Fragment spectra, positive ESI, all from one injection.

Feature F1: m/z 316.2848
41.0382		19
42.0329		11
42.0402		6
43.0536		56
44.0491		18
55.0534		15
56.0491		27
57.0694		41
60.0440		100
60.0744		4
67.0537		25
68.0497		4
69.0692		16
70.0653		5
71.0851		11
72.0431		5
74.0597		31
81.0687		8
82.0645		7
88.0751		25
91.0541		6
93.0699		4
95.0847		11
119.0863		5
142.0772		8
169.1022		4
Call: Likely formula C18H37NO3 ([M+H]+, ion C18H38NO3+). Confidence 0.75. Retention 1.6 min.
Peak assignments: 119.0863 C9H11+ (loss of C9H27NO3); 95.0847 C7H11+; 93.0699 C7H9+; 91.0541 C7H7+; 88.0751 C4H10NO+; 82.0645 C5H8N+; 81.0687 C6H9+; 74.0597 C3H8NO+; 72.0431 C3H6NO+; 71.0851 C5H11+; 70.0653 C4H8N+; 69.0692 C5H9+; 68.0497 C4H6N+; 67.0537 C5H7+; 60.0440 C2H6NO+; 57.0694 C4H9+; 56.0491 C3H6N+; 55.0534 C4H7+; 44.0491 C2H6N+; 43.0536 C3H7+; 42.0329 C2H4N+; 41.0382 C3H5+

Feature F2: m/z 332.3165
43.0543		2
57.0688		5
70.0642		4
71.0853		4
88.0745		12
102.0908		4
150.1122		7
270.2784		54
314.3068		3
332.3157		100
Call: Likely formula C19H41NO3 ([M+H]+, ion C19H42NO3+). Confidence 0.88. Retention 1.6 min.
Structure candidates for C19H41NO3 [M+H]+, most likely first: CCCCCCCCCCCCCN(CCO)CCOCCO (in silico): 0.20; other: 0.80
Peak assignments: 332.3157 C19H42NO3+ (precursor); 270.2784 C17H36NO+ (loss of C2H6O2); 150.1122 C6H16NO3+ (loss of C13H26); 102.0908 C5H12NO+; 88.0745 C4H10NO+; 71.0853 C5H11+; 70.0642 C4H8N+; 57.0688 C4H9+; 43.0543 C3H7+

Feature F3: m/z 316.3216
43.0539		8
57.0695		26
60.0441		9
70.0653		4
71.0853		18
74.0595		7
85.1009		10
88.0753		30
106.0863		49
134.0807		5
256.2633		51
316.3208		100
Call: Likely formula C19H41NO2 ([M+H]+, ion C19H42NO2+). Confidence 0.86. Retention 1.7 min.
Structure candidates for C19H41NO2 [M+H]+, most likely first: 2-[2-hydroxyethyl(pentadecyl)amino]ethanol, CCCCCCCCCCCCCCCN(CCO)CCO: 0.30; other: 0.70
Peak assignments: 316.3208 C19H42NO2+ (precursor); 256.2633 C16H34NO+ (loss of C3H8O); 106.0863 C4H12NO2+; 88.0753 C4H10NO+; 85.1009 C6H13+; 74.0595 C3H8NO+; 71.0853 C5H11+; 70.0653 C4H8N+; 60.0441 C2H6NO+; 57.0695 C4H9+; 43.0539 C3H7+

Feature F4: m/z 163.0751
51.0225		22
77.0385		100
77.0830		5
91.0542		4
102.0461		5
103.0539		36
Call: Tentatively Methylcinnamate, COC(=O)C=Cc1ccccc1 or a related isomer (C10H10O2, [M+H]+). Confidence 0.54. Retention 1.7 min.
Structure candidates for C10H10O2 [M+H]+, most likely first: Methylcinnamate, COC(=O)C=Cc1ccccc1: 0.32; other: 0.68
Peak assignments: 103.0539 C8H7+ (loss of C2H4O2); 91.0542 C7H7+ (loss of C3H4O2); 77.0385 C6H5+ (loss of C4H6O2); 51.0225 C4H3+ (loss of C6H8O2)

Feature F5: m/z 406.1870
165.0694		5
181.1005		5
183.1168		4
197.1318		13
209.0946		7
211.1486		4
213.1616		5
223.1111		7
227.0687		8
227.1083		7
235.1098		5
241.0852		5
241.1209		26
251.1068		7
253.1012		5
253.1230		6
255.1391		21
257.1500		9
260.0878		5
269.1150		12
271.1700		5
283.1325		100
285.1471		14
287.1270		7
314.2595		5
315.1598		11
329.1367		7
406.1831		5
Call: Likely calcium adduct ion: CaC17H34O8+. Confidence 0.86. Retention 1.7 min.

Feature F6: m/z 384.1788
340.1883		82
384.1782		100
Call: Best ion formula, uncertain: C20H27NNaO5+. Confidence 0.54. Retention 1.8 min.
Peak assignments: 384.1782 C20H27NNaO5+ (precursor); 340.1883 C19H27NNaO3+ (loss of CO2)

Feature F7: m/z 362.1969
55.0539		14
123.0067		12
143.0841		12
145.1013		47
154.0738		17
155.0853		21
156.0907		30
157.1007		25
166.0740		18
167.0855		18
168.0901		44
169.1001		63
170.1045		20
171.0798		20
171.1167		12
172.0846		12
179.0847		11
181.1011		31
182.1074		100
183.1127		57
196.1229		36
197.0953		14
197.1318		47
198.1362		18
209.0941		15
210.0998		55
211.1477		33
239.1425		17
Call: Likely calcium adduct ion: CaC16H34O6+. Confidence 0.69. Retention 1.8 min.

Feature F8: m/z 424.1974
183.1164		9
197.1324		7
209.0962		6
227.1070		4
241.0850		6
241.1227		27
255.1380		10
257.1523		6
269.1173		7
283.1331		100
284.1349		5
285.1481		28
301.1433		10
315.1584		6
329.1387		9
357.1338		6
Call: Reads as metal adduct ion. Confidence 0.78. Retention 1.8 min.

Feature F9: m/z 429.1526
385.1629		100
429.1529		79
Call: Best ion formula, uncertain: C21H26NaO8+. Another ion of the same compound would help confirm this. Confidence 0.72. Retention 1.9 min.
Peak assignments: 429.1529 C21H26NaO8+ (precursor); 385.1629 C20H26NaO6+ (loss of CO2)

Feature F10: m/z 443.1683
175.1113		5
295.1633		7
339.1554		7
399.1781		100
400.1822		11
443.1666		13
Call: Best ion formula, uncertain: C22H28NaO8+. A better scan would help confirm this. Confidence 0.73. Retention 1.9 min.
Peak assignments: 443.1666 C22H28NaO8+ (precursor); 399.1781 C21H28NaO6+ (loss of CO2); 175.1113 C12H15O+

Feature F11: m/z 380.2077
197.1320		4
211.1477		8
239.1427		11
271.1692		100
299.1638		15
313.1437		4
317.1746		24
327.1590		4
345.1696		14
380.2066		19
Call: Likely formula C20H26O6 ([M+NH4]+, ion C20H30NO6+). Confidence 0.70. Retention 1.9 min.
Structure candidates for C20H26O6 [M+NH4]+, most likely first: C=CC1(C)CCC2C(C)(C)C3C=C(CC(=O)OC)C2(OC3=O)C1C(=O)O: 0.16; gibberellin A25, C=C1CC23CC1CCC2C1(C(=O)O)CCCC(C)(C(=O)O)C1C3C(=O)O: 0.09; C=C1CC23CC1CCC2C12CC(OC)C(O)C(C)(C(=O)O1)C2C3C(=O)O: 0.07; other: 0.68
Peak assignments: 380.2066 C20H30NO6+ (precursor); 345.1696 C20H25O5+ (loss of H2O + NH3); 327.1590 C20H23O4+ (loss of 2 H2O + NH3); 317.1746 C19H25O4+ (loss of CH5NO2); 313.1437 C19H21O4+ (loss of CH9NO2); 299.1638 C19H23O3+ (loss of CH7NO3); 271.1692 C18H23O2+ (loss of C2H7NO4); 239.1427 C17H19O+ (loss of C3H11NO5); 211.1477 C16H19+ (loss of C4H11NO6); 197.1320 C15H17+ (loss of C5H13NO6)

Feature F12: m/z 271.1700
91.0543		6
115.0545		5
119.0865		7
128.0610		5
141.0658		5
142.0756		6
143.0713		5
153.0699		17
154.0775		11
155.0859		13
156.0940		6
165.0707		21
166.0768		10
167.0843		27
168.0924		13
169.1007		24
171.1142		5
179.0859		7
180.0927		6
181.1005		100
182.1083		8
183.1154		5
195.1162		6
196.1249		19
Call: Likely formula C18H22O2 ([M+H]+, ion C18H23O2+). Confidence 0.74. Retention 2.0 min.
Peak assignments: 196.1249 C15H16+•; 195.1162 C15H15+ (loss of C3H8O2); 183.1154 C14H15+ (loss of C4H8O2); 181.1005 C14H13+ (loss of C4H10O2); 169.1007 C13H13+ (loss of C5H10O2); 168.0924 C13H12+•; 167.0843 C13H11+ (loss of C5H12O2); 155.0859 C12H11+ (loss of C6H12O2); 154.0775 C12H10+•; 153.0699 C12H9+ (loss of C6H14O2); 115.0545 C9H7+ (loss of C9H16O2); 91.0543 C7H7+ (loss of C11H16O2)

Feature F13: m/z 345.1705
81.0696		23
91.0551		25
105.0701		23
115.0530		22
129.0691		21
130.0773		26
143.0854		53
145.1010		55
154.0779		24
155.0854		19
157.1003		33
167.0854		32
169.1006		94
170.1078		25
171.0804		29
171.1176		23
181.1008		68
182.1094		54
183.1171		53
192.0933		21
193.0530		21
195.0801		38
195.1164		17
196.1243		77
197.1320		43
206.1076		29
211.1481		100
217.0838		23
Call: Best ion formula, uncertain: C20H25O5+. Confidence 0.74. Retention 2.0 min.
Peak assignments: 217.0838 C13H13O3+ (loss of C7H12O2); 211.1481 C16H19+ (loss of C4H6O5); 206.1076 C16H14+•; 197.1320 C15H17+ (loss of C5H8O5); 196.1243 C15H16+•; 195.1164 C15H15+ (loss of C5H10O5); 195.0801 C14H11O+ (loss of C6H14O4); 192.0933 C15H12+•; 183.1171 C14H15+ (loss of C6H10O5); 182.1094 C14H14+•; 181.1008 C14H13+ (loss of C6H12O5); 171.0804 C12H11O+ (loss of C8H14O4); 170.1078 C13H14+•; 169.1006 C13H13+ (loss of C7H12O5); 167.0854 C13H11+ (loss of C7H14O5); 157.1003 C12H13+ (loss of C8H12O5); 155.0854 C12H11+ (loss of C8H14O5); 154.0779 C12H10+•; 145.1010 C11H13+; 143.0854 C11H11+; 130.0773 C10H10+•; 129.0691 C10H9+; 115.0530 C9H7+; 105.0701 C8H9+; 91.0551 C7H7+; 81.0696 C6H9+

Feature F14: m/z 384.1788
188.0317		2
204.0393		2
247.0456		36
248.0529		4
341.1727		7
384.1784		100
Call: Likely formula C20H27NO5 ([M+Na]+, ion C20H27NNaO5+). Retention 2.0 min.

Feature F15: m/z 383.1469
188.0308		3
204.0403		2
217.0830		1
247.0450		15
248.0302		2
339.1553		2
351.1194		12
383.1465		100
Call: Likely formula C20H24O6 ([M+Na]+, ion C20H24NaO6+). A better scan would help confirm this. Confidence 0.84. Retention 2.0 min.
Peak assignments: 383.1465 C20H24NaO6+ (precursor); 351.1194 C19H20NaO5+ (loss of CH4O); 339.1553 C19H24NaO4+ (loss of CO2); 248.0302 C12H8O6+•; 217.0830 C11H14NaO3+ (loss of C9H10O3); 204.0403 C11H8O4+•; 188.0308 C7H8O6+•

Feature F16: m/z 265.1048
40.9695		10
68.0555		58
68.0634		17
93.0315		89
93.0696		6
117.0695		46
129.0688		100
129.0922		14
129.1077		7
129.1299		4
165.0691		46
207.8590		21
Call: Best ion formula, uncertain: C12H18NaO5+. A better scan would help confirm this. Confidence 0.73. Retention 2.0 min.
Peak assignments: 129.0688 C10H9+ (loss of C2H9NaO5); 117.0695 C9H9+ (loss of C3H9NaO5); 93.0696 C7H9+ (loss of C5H9NaO5); 93.0315 C4H6NaO+ (loss of C8H12O4)

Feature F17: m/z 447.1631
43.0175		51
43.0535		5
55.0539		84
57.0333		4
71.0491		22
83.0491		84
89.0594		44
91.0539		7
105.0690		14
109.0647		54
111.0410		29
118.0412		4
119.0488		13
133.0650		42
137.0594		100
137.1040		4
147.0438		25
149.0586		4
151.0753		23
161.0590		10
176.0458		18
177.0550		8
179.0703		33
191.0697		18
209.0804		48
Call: Likely formula C21H28O9 ([M+Na]+, ion C21H28NaO9+). Confidence 0.78. Retention 2.0 min.
Peak assignments: 209.0804 C11H13O4+; 191.0697 C11H11O3+; 179.0703 C10H11O3+; 177.0550 C10H9O3+; 176.0458 C10H8O3+•; 161.0590 C10H9O2+; 151.0753 C9H11O2+; 149.0586 C9H9O2+; 147.0438 C9H7O2+; 137.0594 C8H9O2+; 133.0650 C9H9O+; 119.0488 C8H7O+; 111.0410 C4H8NaO2+; 109.0647 C7H9O+; 105.0690 C8H9+; 91.0539 C7H7+; 89.0594 C4H9O2+; 83.0491 C5H7O+; 71.0491 C4H7O+; 57.0333 C3H5O+; 55.0539 C4H7+; 43.0535 C3H7+; 43.0175 C2H3O+

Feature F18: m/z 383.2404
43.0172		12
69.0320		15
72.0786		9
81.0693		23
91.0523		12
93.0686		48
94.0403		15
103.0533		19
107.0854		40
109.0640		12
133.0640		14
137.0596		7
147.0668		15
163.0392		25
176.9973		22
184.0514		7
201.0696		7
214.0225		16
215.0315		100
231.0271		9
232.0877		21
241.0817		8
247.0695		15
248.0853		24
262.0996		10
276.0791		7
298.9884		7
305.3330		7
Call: The ion is C19H36NaO6+. Another ion of the same compound would help confirm this. Retention 2.1 min.

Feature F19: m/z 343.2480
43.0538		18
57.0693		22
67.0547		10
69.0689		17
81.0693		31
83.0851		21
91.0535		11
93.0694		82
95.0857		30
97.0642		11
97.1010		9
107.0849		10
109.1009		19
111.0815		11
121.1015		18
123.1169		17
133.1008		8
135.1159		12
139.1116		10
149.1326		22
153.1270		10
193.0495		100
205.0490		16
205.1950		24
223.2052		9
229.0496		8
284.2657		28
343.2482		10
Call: Likely formula C19H34O5 ([M+H]+, ion C19H35O5+). Confidence 0.80. Retention 2.1 min.
Peak assignments: 343.2482 C19H35O5+ (precursor); 223.2052 C15H27O+ (loss of C4H8O4); 205.1950 C15H25+ (loss of C4H10O5); 153.1270 C10H17O+ (loss of C9H18O4); 149.1326 C11H17+ (loss of C8H18O5); 139.1116 C9H15O+; 135.1159 C10H15+; 133.1008 C10H13+; 123.1169 C9H15+; 121.1015 C9H13+; 109.1009 C8H13+; 107.0849 C8H11+; 97.1010 C7H13+; 97.0642 C6H9O+; 95.0857 C7H11+; 93.0694 C7H9+; 91.0535 C7H7+; 83.0851 C6H11+; 81.0693 C6H9+; 69.0689 C5H9+; 67.0547 C5H7+; 57.0693 C4H9+; 43.0538 C3H7+

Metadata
Source: Thapsia garganica
Preparation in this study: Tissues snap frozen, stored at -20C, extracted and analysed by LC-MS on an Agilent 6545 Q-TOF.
Study: Thapsia Chemical Defense
Tags: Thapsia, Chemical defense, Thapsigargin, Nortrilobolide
